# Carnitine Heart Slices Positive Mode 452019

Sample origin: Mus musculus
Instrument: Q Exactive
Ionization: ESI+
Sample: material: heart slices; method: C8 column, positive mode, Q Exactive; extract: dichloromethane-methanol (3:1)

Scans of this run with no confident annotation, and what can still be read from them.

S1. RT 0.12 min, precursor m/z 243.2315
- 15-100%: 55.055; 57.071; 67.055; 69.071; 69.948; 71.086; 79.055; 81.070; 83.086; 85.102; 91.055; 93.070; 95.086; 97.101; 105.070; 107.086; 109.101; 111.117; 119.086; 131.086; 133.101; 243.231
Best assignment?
Tentatively Pentadecanoic acid, CCCCCCCCCCCCCCC(=O)O or a related isomer (C15H30O2, [M+H]+).
Peaks:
55.055 C4H7+
57.071 C4H9+
67.055 C5H7+
69.071 C5H9+
71.086 C5H11+
79.055 C6H7+
81.070 C6H9+
83.086 C6H11+
85.102 C6H13+
93.070 C7H9+
95.086 C7H11+
97.101 C7H13+
107.086 C8H11+
109.101 C8H13+
111.117 C8H15+
243.231 precursor
Possible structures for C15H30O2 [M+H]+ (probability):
Pentadecanoic acid, CCCCCCCCCCCCCCC(=O)O, p=0.17
something else, p=0.83

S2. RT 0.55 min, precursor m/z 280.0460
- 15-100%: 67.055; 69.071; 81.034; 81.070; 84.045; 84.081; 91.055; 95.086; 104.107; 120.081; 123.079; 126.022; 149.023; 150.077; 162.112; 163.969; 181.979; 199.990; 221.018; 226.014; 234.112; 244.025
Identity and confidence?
Mass differences fit 2 H2O to 244.025. Fragments with one fitting formula: 91.055 C7H7+, 84.045 C4H6NO+, 81.034 C5H5O+, 69.071 C5H9+, 67.055 C5H7+. Commonly read as 91.055 (benzyl or tropylium), 84.045 (glutamate or glutamine fragment), though other structures fit. Formula: undetermined. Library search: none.

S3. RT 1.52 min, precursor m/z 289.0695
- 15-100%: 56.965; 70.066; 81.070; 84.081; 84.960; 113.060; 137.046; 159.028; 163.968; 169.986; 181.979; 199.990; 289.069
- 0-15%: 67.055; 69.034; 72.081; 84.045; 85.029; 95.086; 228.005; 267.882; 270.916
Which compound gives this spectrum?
Fragments with one fitting formula: 113.060 C6H9O2+, 95.086 C7H11+, 85.029 C4H5O2+, 84.081 C5H10N+, 84.045 C4H6NO+, 81.070 C6H9+, 72.081 C4H10N+, 70.066 C4H8N+, 69.034 C4H5O+, 67.055 C5H7+. Commonly read as 84.081 (lysine or pipecolate immonium), 70.066 (proline immonium), though other structures fit. Formula: undetermined. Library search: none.

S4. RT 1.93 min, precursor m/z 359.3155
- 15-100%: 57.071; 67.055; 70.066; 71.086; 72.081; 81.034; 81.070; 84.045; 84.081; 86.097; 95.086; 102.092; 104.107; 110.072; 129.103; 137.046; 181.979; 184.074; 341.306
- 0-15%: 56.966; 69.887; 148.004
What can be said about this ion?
Mass differences fit H2O to 341.306. Fragments with one fitting formula: 129.103 C6H13N2O+, 110.072 C5H8N3+, 104.107 C5H14NO+, 102.092 C5H12NO+, 95.086 C7H11+, 86.097 C5H12N+, 84.081 C5H10N+, 84.045 C4H6NO+, 81.070 C6H9+, 81.034 C5H5O+, 72.081 C4H10N+, 71.086 C5H11+, 70.066 C4H8N+, 67.055 C5H7+, 57.071 C4H9+. Commonly read as 110.072 (histidine immonium), 104.107 (choline), 84.081 (lysine or pipecolate immonium), though other structures fit. Formula: undetermined. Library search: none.

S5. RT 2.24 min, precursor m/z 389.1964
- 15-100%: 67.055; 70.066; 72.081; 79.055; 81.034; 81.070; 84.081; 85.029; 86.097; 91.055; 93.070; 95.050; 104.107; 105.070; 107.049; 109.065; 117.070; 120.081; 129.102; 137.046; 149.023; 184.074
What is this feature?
Fragments with one fitting formula: 120.081 C8H10N+, 117.070 C9H9+, 109.065 C7H9O+, 107.049 C7H7O+, 105.070 C8H9+, 104.107 C5H14NO+, 95.050 C6H7O+, 93.070 C7H9+, 91.055 C7H7+, 86.097 C5H12N+, 85.029 C4H5O2+, 84.081 C5H10N+, 81.070 C6H9+, 81.034 C5H5O+, 79.055 C6H7+, 72.081 C4H10N+, 70.066 C4H8N+, 67.055 C5H7+. Commonly read as 120.081 (phenylalanine immonium), 104.107 (choline), 91.055 (benzyl or tropylium), though other structures fit. Formula: undetermined. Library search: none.

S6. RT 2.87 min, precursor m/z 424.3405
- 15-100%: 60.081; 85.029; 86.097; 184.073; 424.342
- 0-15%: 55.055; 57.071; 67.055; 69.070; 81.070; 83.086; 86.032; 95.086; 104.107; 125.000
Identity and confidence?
Fragments with one fitting formula: 95.086 C7H11+, 86.097 C5H12N+, 85.029 C4H5O2+, 81.070 C6H9+, 69.070 C5H9+, 67.055 C5H7+, 60.081 C3H10N+, 55.055 C4H7+. Commonly read as 85.029 (the acylcarnitine marker), though other structures fit. Formula: undetermined. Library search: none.

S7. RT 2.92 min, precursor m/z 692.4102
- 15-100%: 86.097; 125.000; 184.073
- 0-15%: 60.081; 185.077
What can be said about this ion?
C34H63NO11P+; most likely C34H62NO11P as [M+H]+. No structure assigned.
Peaks:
60.081 C3H10N+
86.097 C5H12N+
125.000 C2H6O4P+

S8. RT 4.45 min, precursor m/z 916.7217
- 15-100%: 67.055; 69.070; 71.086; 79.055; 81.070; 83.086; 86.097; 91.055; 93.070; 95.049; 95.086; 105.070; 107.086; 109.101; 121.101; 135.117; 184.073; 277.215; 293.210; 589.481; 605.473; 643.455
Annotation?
Fragments with one fitting formula: 135.117 C10H15+, 121.101 C9H13+, 109.101 C8H13+, 107.086 C8H11+, 105.070 C8H9+, 95.086 C7H11+, 95.049 C6H7O+, 93.070 C7H9+, 91.055 C7H7+, 86.097 C5H12N+, 83.086 C6H11+, 81.070 C6H9+, 79.055 C6H7+, 71.086 C5H11+, 69.070 C5H9+, 67.055 C5H7+. Commonly read as 91.055 (benzyl or tropylium), though other structures fit. Formula: undetermined. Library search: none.

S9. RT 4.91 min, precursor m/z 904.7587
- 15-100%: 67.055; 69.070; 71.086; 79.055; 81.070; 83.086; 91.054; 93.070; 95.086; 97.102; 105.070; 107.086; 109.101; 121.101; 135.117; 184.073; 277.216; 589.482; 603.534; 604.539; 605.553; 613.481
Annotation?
Fragments with one fitting formula: 135.117 C10H15+, 121.101 C9H13+, 109.101 C8H13+, 107.086 C8H11+, 105.070 C8H9+, 97.102 C7H13+, 95.086 C7H11+, 93.070 C7H9+, 91.054 C7H7+, 83.086 C6H11+, 81.070 C6H9+, 79.055 C6H7+, 71.086 C5H11+, 69.070 C5H9+, 67.055 C5H7+. Commonly read as 91.054 (benzyl or tropylium), though other structures fit. Formula: undetermined. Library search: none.

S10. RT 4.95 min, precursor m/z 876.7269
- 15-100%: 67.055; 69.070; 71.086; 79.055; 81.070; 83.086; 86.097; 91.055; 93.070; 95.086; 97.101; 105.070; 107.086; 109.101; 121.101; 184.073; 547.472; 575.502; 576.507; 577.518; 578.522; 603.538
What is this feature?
Fragments with one fitting formula: 121.101 C9H13+, 109.101 C8H13+, 107.086 C8H11+, 105.070 C8H9+, 97.101 C7H13+, 95.086 C7H11+, 93.070 C7H9+, 91.055 C7H7+, 86.097 C5H12N+, 83.086 C6H11+, 81.070 C6H9+, 79.055 C6H7+, 71.086 C5H11+, 69.070 C5H9+, 67.055 C5H7+. Commonly read as 91.055 (benzyl or tropylium), though other structures fit. Formula: undetermined. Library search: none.

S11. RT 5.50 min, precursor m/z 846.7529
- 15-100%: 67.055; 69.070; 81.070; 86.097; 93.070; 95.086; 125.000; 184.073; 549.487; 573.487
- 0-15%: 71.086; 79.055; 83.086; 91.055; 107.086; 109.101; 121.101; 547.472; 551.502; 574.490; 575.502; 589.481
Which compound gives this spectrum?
Fragments with one fitting formula: 121.101 C9H13+, 109.101 C8H13+, 107.086 C8H11+, 95.086 C7H11+, 93.070 C7H9+, 91.055 C7H7+, 86.097 C5H12N+, 83.086 C6H11+, 81.070 C6H9+, 79.055 C6H7+, 71.086 C5H11+, 69.070 C5H9+, 67.055 C5H7+. Formula: undetermined. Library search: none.

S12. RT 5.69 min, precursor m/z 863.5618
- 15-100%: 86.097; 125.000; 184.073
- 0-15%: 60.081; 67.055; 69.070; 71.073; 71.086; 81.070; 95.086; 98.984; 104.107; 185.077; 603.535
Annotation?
Fragments with one fitting formula: 104.107 C5H14NO+, 95.086 C7H11+, 86.097 C5H12N+, 81.070 C6H9+, 67.055 C5H7+, 60.081 C3H10N+. Formula: undetermined. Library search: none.

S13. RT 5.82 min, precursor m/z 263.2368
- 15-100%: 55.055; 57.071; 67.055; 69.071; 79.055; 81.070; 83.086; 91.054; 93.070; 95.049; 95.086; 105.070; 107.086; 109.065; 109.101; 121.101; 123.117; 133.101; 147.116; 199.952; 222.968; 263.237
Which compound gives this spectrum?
Fragments with one fitting formula: 133.101 C10H13+, 123.117 C9H15+, 121.101 C9H13+, 109.101 C8H13+, 107.086 C8H11+, 105.070 C8H9+, 95.086 C7H11+, 95.049 C6H7O+, 93.070 C7H9+, 91.054 C7H7+, 83.086 C6H11+, 81.070 C6H9+, 79.055 C6H7+, 69.071 C5H9+, 67.055 C5H7+, 57.071 C4H9+, 55.055 C4H7+. Commonly read as 91.054 (benzyl or tropylium), though other structures fit. Formula: undetermined. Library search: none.

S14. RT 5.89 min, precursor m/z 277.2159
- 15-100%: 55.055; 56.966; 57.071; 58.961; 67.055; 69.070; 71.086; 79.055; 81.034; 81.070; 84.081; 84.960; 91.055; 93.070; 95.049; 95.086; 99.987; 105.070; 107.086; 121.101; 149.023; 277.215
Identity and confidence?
Fragments with one fitting formula: 121.101 C9H13+, 107.086 C8H11+, 105.070 C8H9+, 95.086 C7H11+, 95.049 C6H7O+, 93.070 C7H9+, 91.055 C7H7+, 84.081 C5H10N+, 81.070 C6H9+, 81.034 C5H5O+, 79.055 C6H7+, 71.086 C5H11+, 69.070 C5H9+, 67.055 C5H7+, 57.071 C4H9+, 55.055 C4H7+. Commonly read as 91.055 (benzyl or tropylium), 84.081 (lysine or pipecolate immonium), though other structures fit. Formula: undetermined. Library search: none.

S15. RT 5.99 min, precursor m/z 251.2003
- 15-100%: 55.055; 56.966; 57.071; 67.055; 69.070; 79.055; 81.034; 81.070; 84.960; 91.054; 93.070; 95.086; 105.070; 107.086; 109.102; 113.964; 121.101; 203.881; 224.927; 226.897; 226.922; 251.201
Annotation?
Ion formula C16H27O2+; adduct and structure open.
Peaks:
55.055 C4H7+
57.071 C4H9+
67.055 C5H7+
69.070 C5H9+
79.055 C6H7+
81.034 C5H5O+
81.070 C6H9+
91.054 C7H7+
93.070 C7H9+
95.086 C7H11+
105.070 C8H9+
107.086 C8H11+
109.102 C8H13+
121.101 C9H13+
251.201 precursor
Possible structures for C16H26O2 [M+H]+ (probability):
Sclareolide, CC1(C)CCCC2(C)C1CCC1(C)OC(=O)CC12, p=0.11
something else, p=0.89
